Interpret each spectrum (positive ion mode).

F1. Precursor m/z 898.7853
(287.2295, 5); (575.5671, 5); (577.5604, 100) C41H71N+•; (599.5441, 11); (625.5563, 19) C42H73O3+; (881.8227, 54)
Call: Tentative composition C57H104NO6+. Estimated probability 0.80. Observed at 27.6 min.

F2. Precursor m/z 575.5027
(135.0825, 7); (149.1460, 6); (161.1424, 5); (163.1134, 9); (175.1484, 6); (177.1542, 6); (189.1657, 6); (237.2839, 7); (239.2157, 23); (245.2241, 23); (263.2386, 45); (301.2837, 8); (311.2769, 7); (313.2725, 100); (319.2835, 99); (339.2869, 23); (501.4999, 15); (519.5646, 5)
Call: Tentative composition C37H67O4+. Observed at 27.9 min.

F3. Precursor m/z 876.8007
(577.5945, 100) C39H77O2+; (603.5820, 58); (859.8491, 15)
Call: Tentative composition C55H106NO6+. Observed at 28.1 min.

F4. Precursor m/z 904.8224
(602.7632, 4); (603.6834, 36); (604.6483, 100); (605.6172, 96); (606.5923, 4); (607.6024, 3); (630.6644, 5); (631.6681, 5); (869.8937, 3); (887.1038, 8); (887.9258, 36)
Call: Tentative composition C57H108NO6+. What was isolated is the M+2 isotope of that ion. Observed at 28.2 min.

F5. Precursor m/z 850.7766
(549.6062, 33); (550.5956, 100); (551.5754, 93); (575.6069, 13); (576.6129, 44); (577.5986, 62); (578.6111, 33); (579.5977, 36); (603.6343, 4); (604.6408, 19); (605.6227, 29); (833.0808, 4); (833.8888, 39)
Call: Tentative composition C53H102NO6+. What was isolated is the M+2 isotope of that ion. Observed at 27.7 min.

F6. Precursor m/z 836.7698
(523.5597, 4); (535.5508, 4); (537.5467, 94); (549.5603, 17) C37H73O2+; (551.5756, 36) C37H75O2+; (563.6001, 100); (565.5172, 12) C36H69O4+; (577.6055, 55); (591.6271, 10); (819.8353, 17)
Call: Tentative composition C52H102NO6+. Estimated probability 0.72. Observed at 28.0 min.

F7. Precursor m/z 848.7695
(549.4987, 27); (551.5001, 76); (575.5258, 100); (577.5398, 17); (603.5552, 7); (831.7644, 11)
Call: Ion formula C53H102NO6+; adduct and structure open. This scan alone may not settle the call. Observed at 27.8 min.

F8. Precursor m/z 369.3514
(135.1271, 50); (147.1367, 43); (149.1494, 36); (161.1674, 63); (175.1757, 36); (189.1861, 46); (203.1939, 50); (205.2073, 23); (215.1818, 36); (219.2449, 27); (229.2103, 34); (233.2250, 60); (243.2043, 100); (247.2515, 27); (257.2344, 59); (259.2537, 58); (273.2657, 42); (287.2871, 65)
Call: Tentative composition C27H45+. This scan alone may not settle the call. Much of the strong signal is not assigned to this ion. Observed at 27.9 min.

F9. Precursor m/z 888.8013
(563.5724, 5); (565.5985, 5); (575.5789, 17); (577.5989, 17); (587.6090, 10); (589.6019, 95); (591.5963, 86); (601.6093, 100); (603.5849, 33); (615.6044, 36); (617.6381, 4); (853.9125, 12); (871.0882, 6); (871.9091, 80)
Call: Tentative composition C56H106NO6+. Observed at 28.1 min.

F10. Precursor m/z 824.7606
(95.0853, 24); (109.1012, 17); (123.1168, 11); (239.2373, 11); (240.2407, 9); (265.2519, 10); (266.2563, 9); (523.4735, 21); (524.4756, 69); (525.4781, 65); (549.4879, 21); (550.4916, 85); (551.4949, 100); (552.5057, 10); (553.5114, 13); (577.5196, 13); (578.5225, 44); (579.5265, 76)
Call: Tentative composition C51H100NO6+. What was isolated is the M+2 isotope of that ion. Observed at 27.7 min.

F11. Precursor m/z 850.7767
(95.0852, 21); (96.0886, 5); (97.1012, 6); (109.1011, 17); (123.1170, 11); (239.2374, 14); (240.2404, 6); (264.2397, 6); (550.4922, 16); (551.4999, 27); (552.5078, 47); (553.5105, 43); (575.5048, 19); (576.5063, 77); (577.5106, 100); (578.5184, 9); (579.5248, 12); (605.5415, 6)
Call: Ion formula C53H102NO6+; adduct and structure open. What was isolated is the M+2 isotope of that ion. Observed at 27.8 min.

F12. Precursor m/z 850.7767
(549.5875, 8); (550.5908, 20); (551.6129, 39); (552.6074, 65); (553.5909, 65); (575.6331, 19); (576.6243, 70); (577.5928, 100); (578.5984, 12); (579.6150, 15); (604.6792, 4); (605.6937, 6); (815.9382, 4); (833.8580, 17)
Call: Tentative composition C53H102NO6+. What was isolated is the M+2 isotope of that ion. Estimated probability 0.79. Observed at 27.8 min.

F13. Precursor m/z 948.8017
(269.2061, 4); (287.2177, 3); (311.2385, 3); (339.2814, 7); (341.2761, 10); (601.5519, 10); (603.5706, 82) C40H75O3+; (625.5611, 25) C45H71N+•; (627.5570, 100) C38H75O6+; (629.5477, 7); (647.5334, 14); (649.5238, 16); (651.5460, 7); (913.8063, 6); (931.7865, 82); (948.8100, 4) C61H106NO6+ (precursor)
Call: Tentative composition C61H106NO6+. Class: Glycerolipids. Estimated probability 0.80. Observed at 27.6 min.

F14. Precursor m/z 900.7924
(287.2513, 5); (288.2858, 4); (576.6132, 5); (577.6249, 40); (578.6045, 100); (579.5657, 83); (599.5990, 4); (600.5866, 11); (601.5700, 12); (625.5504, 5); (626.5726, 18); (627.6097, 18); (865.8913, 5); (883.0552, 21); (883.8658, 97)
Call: Tentative composition C57H104NO6+. What was isolated is the M+2 isotope of that ion. Observed at 27.6 min.

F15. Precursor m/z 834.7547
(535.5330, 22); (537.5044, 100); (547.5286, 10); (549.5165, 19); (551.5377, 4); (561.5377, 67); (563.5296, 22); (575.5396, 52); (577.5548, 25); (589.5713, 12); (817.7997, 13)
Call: Tentative composition C52H100NO6+. Observed at 27.6 min.

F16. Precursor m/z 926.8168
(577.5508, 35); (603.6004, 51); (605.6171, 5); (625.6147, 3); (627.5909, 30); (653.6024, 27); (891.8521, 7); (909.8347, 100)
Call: Tentative composition C59H108NO6+. This scan alone may not settle the call. Observed at 28.0 min.

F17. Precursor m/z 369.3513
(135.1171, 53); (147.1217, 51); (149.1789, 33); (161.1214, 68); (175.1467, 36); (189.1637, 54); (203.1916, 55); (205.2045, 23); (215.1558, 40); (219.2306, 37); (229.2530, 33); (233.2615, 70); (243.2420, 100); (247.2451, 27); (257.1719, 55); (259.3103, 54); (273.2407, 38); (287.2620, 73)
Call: Tentative composition C27H45+. This scan alone may not settle the call. Much of the strong signal is not assigned to this ion. Observed at 27.8 min.

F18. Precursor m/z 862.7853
(549.5273, 3); (561.5490, 7); (563.5558, 100); (565.5545, 50) C37H73O3+; (575.5314, 36); (577.5770, 48); (589.5389, 71) C35H73O6+; (591.5838, 9); (603.5866, 35); (845.7845, 23) C54H103NO5+•
Call: Tentative composition C54H104NO6+. Estimated probability 0.66. Observed at 28.0 min.

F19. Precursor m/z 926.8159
(269.2300, 3); (287.2359, 8) C20H31O+; (603.5988, 7); (605.5880, 100) C40H77O3+; (625.5605, 19); (627.5688, 19) C42H75O3+; (891.8817, 3); (909.8077, 58)
Call: Likely formula C59H104O6 ([M+NH4]+, ion C59H108NO6+). This scan alone may not settle the call. Estimated probability 0.93. Observed at 28.2 min.

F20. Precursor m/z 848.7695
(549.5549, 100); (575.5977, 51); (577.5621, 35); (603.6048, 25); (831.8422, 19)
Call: Ion formula C53H102NO6+; adduct and structure open. This scan alone may not settle the call. Much of the strong signal is not assigned to this ion. Observed at 27.7 min.

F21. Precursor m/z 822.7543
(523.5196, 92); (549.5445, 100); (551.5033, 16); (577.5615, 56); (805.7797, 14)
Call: Ion formula C51H100NO6+; adduct and structure open. This scan alone may not settle the call. Observed at 27.7 min.

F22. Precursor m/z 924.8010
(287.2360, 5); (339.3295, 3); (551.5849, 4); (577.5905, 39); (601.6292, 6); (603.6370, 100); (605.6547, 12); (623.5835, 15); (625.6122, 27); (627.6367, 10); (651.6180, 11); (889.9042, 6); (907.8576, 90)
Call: Ion formula C59H106NO6+; adduct and structure open. This scan alone may not settle the call. Observed at 27.7 min.

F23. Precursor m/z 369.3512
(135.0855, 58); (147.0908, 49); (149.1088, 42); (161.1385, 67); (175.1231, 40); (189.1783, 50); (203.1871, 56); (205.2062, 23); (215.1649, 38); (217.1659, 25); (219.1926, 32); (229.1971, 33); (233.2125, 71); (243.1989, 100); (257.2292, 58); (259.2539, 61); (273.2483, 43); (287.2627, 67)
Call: Ion formula C27H45+; adduct and structure open. This scan alone may not settle the call. Much of the strong signal is not assigned to this ion. Observed at 28.2 min.

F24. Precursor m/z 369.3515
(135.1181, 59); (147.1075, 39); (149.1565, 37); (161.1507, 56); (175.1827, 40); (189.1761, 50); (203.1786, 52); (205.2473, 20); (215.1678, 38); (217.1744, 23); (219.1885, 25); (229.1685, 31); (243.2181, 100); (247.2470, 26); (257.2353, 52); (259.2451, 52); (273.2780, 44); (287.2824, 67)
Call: Tentative composition C27H45+. This scan alone may not settle the call. Much of the strong signal is not assigned to this ion. Observed at 28.0 min.

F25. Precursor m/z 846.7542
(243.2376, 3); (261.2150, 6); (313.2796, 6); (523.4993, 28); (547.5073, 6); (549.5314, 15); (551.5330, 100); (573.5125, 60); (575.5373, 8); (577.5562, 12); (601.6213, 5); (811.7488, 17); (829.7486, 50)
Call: Ion formula C53H100NO6+; adduct and structure open. This scan alone may not settle the call. Observed at 27.5 min.

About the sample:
Source: Homo sapiens
MS platform: LTQ Velos ETD
Study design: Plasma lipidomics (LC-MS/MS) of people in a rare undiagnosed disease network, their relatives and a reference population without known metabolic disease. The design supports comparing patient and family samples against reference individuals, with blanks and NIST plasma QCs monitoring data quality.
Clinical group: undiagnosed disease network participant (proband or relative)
Material: blood plasma
Method: LC-MS/MS lipidomics positive mode
Dataset: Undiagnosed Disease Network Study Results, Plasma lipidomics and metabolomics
